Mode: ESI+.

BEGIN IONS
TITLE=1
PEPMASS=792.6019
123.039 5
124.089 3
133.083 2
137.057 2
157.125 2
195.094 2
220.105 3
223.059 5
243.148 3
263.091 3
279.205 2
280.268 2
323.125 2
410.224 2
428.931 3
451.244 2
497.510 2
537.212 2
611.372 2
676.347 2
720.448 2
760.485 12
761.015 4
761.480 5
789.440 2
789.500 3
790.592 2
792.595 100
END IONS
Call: Ion formula probably C44H83NNaO9+. Another ion of the same compound would help confirm this. tR 812 s.

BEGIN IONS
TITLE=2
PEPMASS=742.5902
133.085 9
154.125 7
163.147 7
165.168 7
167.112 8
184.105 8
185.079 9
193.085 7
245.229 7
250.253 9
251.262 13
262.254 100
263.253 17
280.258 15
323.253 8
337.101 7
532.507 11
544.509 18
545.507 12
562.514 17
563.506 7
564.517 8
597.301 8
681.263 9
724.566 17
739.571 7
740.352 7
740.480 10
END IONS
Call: Probably HexCer 36:2;O3, C42H79NO9, as [M+H]+. Estimated probability 0.75. tR 821 s.
Assigned peaks: m/z 163.147 C12H19+; m/z 185.079 C9H13O4+; m/z 193.085 C11H13O3+; m/z 245.229 C18H29+; m/z 250.253 C17H32N+; m/z 262.254 C18H32N+; m/z 532.507 C35H66NO2+; m/z 544.509 C36H66NO2+; m/z 545.507 C40H65+; m/z 562.514 C36H68NO3+; m/z 563.506 C36H67O4+; m/z 564.517 C39H66NO+; m/z 724.566 C42H78NO8+ (loss of H2O)

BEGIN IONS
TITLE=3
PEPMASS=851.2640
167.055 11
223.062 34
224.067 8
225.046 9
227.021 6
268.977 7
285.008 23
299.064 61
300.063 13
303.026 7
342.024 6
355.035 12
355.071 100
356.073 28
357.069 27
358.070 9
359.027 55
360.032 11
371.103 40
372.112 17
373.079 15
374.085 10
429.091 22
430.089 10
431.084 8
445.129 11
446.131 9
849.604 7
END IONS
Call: Likely siloxane background ion. Estimated probability 0.95. tR 841 s.

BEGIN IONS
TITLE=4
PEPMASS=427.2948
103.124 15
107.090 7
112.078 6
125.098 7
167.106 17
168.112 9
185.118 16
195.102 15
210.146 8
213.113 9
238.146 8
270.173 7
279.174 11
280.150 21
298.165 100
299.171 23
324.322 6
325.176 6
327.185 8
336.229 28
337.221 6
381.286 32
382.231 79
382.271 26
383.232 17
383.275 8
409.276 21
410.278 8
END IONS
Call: Precursor loses CH3NO to 382.271, CH2O2 to 381.286, C3H9NO2 to 336.229. Fragments with one fitting formula: 112.078 C6H10NO+, 103.124 C5H15N2+. No confident formula. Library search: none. tR 855 s.

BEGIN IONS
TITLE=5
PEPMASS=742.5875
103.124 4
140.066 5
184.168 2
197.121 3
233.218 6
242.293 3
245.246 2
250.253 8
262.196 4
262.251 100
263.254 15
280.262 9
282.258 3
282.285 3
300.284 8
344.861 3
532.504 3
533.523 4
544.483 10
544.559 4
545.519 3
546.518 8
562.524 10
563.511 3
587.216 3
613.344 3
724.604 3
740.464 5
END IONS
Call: Probably HexCer 36:2;O3, C42H79NO9, as [M+H]+. Estimated probability 0.75. tR 856 s.
Assigned peaks: m/z 250.253 C17H32N+; m/z 262.251 C18H32N+; m/z 280.262 C18H34NO+; m/z 562.524 C36H68NO3+

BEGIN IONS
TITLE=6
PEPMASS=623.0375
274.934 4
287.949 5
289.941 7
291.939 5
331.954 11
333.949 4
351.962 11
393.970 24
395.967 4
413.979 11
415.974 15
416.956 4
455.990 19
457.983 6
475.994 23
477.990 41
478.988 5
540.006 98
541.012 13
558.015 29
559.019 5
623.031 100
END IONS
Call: Likely inorganic or metal-containing ion. This scan alone may not settle the call. Estimated probability 0.75. tR 895 s.

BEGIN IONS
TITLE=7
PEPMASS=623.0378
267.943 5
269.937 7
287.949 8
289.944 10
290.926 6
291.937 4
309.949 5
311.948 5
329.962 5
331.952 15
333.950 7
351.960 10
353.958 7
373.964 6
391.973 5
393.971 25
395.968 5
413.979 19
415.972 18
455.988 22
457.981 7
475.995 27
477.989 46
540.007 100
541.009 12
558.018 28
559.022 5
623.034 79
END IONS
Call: Likely inorganic or metal-containing ion. This scan alone may not settle the call. Estimated probability 0.74. tR 928 s.

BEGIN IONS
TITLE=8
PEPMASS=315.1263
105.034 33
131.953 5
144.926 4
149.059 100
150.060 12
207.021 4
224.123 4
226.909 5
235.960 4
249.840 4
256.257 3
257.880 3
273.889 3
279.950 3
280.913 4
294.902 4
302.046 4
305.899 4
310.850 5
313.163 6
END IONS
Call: [M+H]+ of C18H18O5; probably Diethylene glycol dibenzoate, O=C(OCCOCCOC(=O)c1ccccc1)c1ccccc1 or a near isomer. Estimated probability 0.86. tR 935 s.
Chance of each structure for C18H18O5 [M+H]+: 0.43 Diethylene glycol dibenzoate, O=C(OCCOCCOC(=O)c1ccccc1)c1ccccc1; 0.57 something else
Assigned peaks: m/z 105.034 C7H5O+; m/z 149.059 C9H9O2+

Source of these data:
Source given for the study: Colostethus panamansis
Instrument: maXis
Study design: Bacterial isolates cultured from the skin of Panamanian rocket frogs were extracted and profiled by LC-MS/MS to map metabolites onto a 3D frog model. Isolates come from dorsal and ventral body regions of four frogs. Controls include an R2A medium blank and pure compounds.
Setting: dorsal skin
Extract: ethyl acetate
Medium: R2A broth
Data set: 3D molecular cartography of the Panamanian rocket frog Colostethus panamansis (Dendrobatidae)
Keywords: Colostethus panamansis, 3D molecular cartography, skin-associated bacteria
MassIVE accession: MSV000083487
